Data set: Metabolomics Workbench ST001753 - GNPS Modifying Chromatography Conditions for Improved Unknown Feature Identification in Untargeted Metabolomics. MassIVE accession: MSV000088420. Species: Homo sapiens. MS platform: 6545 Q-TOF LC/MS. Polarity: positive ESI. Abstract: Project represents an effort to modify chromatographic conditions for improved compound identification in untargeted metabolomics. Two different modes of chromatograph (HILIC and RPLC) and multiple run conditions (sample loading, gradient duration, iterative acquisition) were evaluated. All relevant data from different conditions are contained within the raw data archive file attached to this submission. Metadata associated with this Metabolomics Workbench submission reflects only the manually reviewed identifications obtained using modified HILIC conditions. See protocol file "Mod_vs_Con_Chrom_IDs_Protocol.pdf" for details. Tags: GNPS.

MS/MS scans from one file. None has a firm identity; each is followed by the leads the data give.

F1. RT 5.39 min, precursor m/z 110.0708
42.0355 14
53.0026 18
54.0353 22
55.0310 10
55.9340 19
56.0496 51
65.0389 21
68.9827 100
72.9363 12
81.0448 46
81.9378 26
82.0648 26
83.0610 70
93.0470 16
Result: Precursor loses HCN to 83.0610. Low-mass fragments fit 82.0648 C5H8N+, 81.0448 C4H5N2+, 65.0389 C5H5+, 56.0496 C3H6N+.

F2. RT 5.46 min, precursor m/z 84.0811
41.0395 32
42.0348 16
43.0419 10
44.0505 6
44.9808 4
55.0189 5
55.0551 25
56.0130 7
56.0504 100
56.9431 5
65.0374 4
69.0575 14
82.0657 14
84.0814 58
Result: Tentative composition C5H10N+. The call may need more than this one scan.

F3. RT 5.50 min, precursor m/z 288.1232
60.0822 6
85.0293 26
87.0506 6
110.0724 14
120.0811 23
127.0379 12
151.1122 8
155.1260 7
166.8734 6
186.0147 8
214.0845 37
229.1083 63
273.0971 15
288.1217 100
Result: Low-mass fragments fit 120.0811 C8H10N+. Possible markers: 120.0811 (phenylalanine immonium).

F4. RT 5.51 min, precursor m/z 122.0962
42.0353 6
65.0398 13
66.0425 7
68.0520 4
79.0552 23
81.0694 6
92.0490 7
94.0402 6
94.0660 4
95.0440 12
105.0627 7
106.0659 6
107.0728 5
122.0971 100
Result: Likely formula C8H11N ([M+H]+, ion C8H12N+).

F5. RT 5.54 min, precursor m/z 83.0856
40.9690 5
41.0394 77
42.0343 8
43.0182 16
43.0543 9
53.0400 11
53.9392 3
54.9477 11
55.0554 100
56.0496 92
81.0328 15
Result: Tentative composition C6H11+. The call may need more than this one scan.

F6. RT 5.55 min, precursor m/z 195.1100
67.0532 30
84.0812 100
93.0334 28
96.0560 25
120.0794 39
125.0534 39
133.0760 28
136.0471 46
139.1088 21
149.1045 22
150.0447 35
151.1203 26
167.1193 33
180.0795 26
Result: Precursor loses CO2 to 151.1203, CH2O2 to 149.1045. Low-mass fragments fit 84.0812 C5H10N+. Possible markers: 84.0812 (lysine or pipecolate immonium).

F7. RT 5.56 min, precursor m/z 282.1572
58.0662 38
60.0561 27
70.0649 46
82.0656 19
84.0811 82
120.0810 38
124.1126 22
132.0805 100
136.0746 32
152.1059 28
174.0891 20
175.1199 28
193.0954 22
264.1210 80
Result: Low-mass fragments fit 132.0805 C9H10N+, 120.0810 C8H10N+, 84.0811 C5H10N+, 70.0649 C4H8N+. Possible markers: 120.0810 (phenylalanine immonium), 84.0811 (lysine or pipecolate immonium), 70.0649 (proline immonium).

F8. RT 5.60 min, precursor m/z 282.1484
69.0338 17 <C4H5O+>
70.0657 18 <C4H8N+>
82.0661 39
84.0814 66 <C5H10N+ loss of C13H10O2>
91.0546 20 <C7H7+ loss of C11H13NO2>
105.0701 44 <C8H9+ loss of C10H11NO2>
120.0812 100 <C8H10N+ loss of C10H10O2>
124.1107 34
132.0808 87 <C9H10N+ loss of C9H10O2>
136.0753 19 <C8H10NO+ loss of C10H10O>
144.0803 19 <C10H10N+ loss of C8H10O2>
150.0188 21
175.1192 25
264.1221 96
Result: Likely formula C18H19NO2 ([M+H]+, ion C18H20NO2+). (p = 0.90)

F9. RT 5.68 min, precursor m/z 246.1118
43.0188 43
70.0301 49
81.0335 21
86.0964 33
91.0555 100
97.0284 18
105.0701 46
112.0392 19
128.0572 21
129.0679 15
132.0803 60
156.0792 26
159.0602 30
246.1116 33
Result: Tentative composition C14H16NO3+.

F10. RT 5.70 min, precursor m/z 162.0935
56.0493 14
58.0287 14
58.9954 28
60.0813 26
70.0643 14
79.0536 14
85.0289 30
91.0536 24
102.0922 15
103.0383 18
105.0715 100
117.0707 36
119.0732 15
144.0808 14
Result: Low-mass fragments fit 60.0813 C3H10N+, 58.0287 C2H4NO+, 56.0493 C3H6N+.

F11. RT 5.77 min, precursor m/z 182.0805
69.0713 13
91.0542 44 <C7H7+ loss of C2H5NO3>
93.9755 16
95.0493 63 <C6H7O+ loss of C3H5NO2>
109.0645 16 <C7H9O+ loss of C2H3NO2>
111.0909 11
119.0494 51 <C8H7O+ loss of CH5NO2>
123.0446 100 <C7H7O2+ loss of C2H5NO>
125.1084 13
136.0758 57 <C8H10NO+ loss of CH2O2>
140.0125 10
153.0103 12
154.0487 13 <C7H8NO3+ loss of C2H4>
165.0522 11
Result: Tentative composition C9H12NO3+. The call may need more than this one scan. (p = 0.70).
Structure candidates for C9H11NO3 [M+H]+, most likely first: 48% Tyrosine, NC(Cc1ccc(O)cc1)C(=O)O; 52% other

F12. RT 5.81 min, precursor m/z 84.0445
40.0275 10
41.0391 6 <C3H5+ loss of HNCO>
42.0346 13 <C2H4N+ loss of C2H2O>
43.0423 3
44.0498 4
44.9802 8
55.0031 3
55.0550 12
55.9449 5
56.0503 100 <C3H6N+ loss of CO>
56.9418 3
67.0555 13
68.0507 9
69.0573 2
Result: Tentative composition C4H6NO+. The call may need more than this one scan. (p = 0.67)

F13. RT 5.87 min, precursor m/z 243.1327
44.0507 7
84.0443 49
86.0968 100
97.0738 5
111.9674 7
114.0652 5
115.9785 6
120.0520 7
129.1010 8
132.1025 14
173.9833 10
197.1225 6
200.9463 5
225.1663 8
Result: Low-mass fragments fit 86.0968 C5H12N+, 84.0443 C4H6NO+. Possible markers: 86.0968 (leucine or isoleucine immonium), 84.0443 (glutamate or glutamine fragment).

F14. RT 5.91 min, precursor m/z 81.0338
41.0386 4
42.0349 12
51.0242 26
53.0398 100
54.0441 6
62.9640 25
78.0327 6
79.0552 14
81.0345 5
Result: Precursor loses CO to 53.0398, CH2O to 51.0242.

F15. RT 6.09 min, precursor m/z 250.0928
98.9755 5
119.0314 8
134.0667 5
136.0615 100 <C5H6N5+ loss of C5H6O3>
142.1187 6
147.9641 4
156.0369 11
158.9750 10
162.9654 5
177.1366 10
190.0149 11
192.0536 8
203.9930 9
208.0196 8
Result: Likely formula C10H11N5O3 ([M+H]+, ion C10H12N5O3+). (p = 0.82).
Structure candidates for C10H11N5O3 [M+H]+, most likely first: 16% Nc1ncnc2c1ncn2C1OC(CO)C2OC21; 7% 2-(6-aminopurin-9-yl)-5-methylideneoxolane-3,4-diol, C=C1OC(n2cnc3c(N)ncnc32)C(O)C1O; 5% 3-(6-aminopurin-9-yl)-2-oxabicyclo[3.1.0]hexane-4,6-diol, Nc1ncnc2c1ncn2C1OC2C(O)C2C1O; 4% Nc1ncnc2c1ncn2C1OC(CO)C1C=O; 68% other

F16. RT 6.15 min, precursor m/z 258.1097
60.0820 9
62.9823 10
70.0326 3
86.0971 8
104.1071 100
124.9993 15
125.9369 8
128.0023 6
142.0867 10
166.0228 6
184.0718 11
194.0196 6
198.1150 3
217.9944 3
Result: Low-mass fragments fit 104.1071 C5H14NO+. Possible markers: 104.1071 (choline). Ranked ion formulas (unconfirmed): C8H21NO6P+ 0.20. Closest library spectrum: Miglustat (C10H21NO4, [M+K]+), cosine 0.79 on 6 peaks; too weak to name it.

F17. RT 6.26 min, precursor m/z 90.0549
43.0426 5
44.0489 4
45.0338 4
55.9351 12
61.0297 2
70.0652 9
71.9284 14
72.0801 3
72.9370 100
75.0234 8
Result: Tentative composition C3H8NO2+. Much of the strong signal is not assigned to this ion.

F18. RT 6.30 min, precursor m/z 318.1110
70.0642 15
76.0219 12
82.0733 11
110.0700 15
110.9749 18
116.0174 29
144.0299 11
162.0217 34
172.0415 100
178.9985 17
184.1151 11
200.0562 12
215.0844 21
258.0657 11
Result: Unknown.

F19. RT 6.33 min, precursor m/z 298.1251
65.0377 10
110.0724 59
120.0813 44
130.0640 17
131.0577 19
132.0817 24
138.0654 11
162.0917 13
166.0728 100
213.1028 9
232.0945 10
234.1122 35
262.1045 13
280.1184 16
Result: Precursor loses 2 H2O to 262.1045. Low-mass fragments fit 138.0654 C6H8N3O+.

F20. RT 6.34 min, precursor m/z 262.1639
57.0337 10 <C3H5O+>
59.0498 44 <C3H7O+>
60.0823 16
70.0665 10
84.0819 7
85.0287 100 <C4H5O2+ loss of C8H19NO3>
101.0600 56 <C5H9O2+ loss of C7H15NO3>
103.0419 15 <C7H5N+•>
124.1115 7 <C8H14N+ loss of C4H10O5>
147.9684 8
150.0912 9 <C9H12NO+ loss of C3H12O4>
174.9999 7
198.1133 8
229.1101 6
Result: Likely formula C12H23NO5 ([M+H]+, ion C12H24NO5+). (p = 0.82)

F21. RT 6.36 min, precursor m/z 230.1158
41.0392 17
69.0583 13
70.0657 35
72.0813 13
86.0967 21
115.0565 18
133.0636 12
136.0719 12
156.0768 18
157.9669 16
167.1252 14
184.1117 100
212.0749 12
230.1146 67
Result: Low-mass fragments fit 86.0967 C5H12N+. Possible markers: 86.0967 (leucine or isoleucine immonium).

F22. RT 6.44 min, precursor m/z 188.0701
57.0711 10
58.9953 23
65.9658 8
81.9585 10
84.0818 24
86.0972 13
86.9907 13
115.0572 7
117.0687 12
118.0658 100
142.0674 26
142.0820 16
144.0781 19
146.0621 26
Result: The ion is C11H10NO2+.

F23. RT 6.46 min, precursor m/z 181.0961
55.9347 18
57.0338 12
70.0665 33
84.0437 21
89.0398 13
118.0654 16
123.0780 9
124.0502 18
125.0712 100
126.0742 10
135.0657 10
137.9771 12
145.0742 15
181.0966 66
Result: Precursor loses 2 H2O to 145.0742. Low-mass fragments fit 125.0712 C6H9N2O+, 124.0502 C5H6N3O+, 118.0654 C8H8N+, 84.0437 C4H6NO+, 57.0338 C3H5O+. Possible markers: 84.0437 (glutamate or glutamine fragment).

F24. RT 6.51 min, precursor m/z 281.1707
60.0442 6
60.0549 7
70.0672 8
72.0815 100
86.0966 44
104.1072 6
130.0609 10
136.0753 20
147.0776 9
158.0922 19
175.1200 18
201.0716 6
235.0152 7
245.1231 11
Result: Low-mass fragments fit 158.0922 C6H12N3O2+, 104.1072 C5H14NO+, 86.0966 C5H12N+, 60.0442 C2H6NO+. Possible markers: 86.0966 (leucine or isoleucine immonium).

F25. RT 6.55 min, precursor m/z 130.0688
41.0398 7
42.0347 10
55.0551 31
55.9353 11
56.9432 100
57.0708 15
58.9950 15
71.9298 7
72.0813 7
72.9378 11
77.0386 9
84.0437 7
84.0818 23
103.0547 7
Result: Low-mass fragments fit 72.0813 C4H10N+.

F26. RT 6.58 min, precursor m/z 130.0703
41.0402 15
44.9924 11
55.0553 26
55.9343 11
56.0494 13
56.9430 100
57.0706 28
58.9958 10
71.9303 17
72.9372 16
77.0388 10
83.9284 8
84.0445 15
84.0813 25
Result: Low-mass fragments fit 84.0813 C5H10N+, 56.0494 C3H6N+. Possible markers: 84.0813 (lysine or pipecolate immonium).

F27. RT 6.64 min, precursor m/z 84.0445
40.0270 4
40.9696 2
41.0392 26 <C3H5+ loss of HNCO>
42.0343 16 <C2H4N+ loss of C2H2O>
54.9376 8
55.0547 24
56.0502 100 <C3H6N+ loss of CO>
57.0448 11
57.0712 4
67.0548 5
68.0508 18
69.0581 12
82.0668 8
84.0452 22 <C4H6NO+ (precursor)>
Result: Tentative composition C4H6NO+. The call may need more than this one scan. (p = 0.71)

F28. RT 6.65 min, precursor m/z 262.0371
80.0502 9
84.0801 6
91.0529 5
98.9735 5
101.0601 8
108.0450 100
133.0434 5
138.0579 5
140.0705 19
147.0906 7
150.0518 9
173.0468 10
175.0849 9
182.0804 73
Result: Precursor loses SO3 to 182.0804. Low-mass fragments fit 140.0705 C7H10NO2+, 101.0601 C5H9O2+, 84.0801 C5H10N+.

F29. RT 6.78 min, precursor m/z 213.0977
46.0295 5 <CH4NO+ loss of C7H9N3O2>
56.0495 5 <C3H6N+ loss of C5H7N3O3>
70.0659 10 <C4H8N+ loss of C4H5N3O3>
83.0615 8
84.0800 3
86.0955 5 <C5H12N+ loss of C3HN3O3>
98.9871 4
133.0759 19
134.0846 5
167.8594 4
168.0764 3
169.0724 7 <C6H9N4O2+ loss of C2H4O>
170.0797 100 <C6H10N4O2+•>
185.1020 22 <C7H13N4O2+ loss of CO>
Result: Tentative composition C8H13N4O3+. (p = 0.61).
Structure candidates for C8H12N4O3 [M+H]+, most likely first: 14% Cn1c(N)c(NCC=O)c(=O)n(C)c1=O; 86% other
